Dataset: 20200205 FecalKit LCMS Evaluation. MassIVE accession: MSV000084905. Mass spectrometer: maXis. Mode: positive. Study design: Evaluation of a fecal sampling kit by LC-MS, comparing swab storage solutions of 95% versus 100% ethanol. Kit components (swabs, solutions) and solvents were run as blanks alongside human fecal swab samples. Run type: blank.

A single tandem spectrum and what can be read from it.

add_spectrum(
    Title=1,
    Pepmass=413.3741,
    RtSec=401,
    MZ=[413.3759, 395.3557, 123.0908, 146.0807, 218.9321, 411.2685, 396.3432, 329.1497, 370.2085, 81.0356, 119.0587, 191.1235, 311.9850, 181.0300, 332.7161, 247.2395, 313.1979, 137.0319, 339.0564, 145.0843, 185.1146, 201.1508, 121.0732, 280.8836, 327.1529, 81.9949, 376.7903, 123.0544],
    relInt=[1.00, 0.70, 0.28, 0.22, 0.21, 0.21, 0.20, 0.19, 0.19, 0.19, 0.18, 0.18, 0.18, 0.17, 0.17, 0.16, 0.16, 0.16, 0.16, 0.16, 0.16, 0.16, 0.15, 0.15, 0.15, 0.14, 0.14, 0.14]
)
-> Fragments with one fitting formula: 146.0807 C6H12NO3+, 123.0908 C7H11N2+.
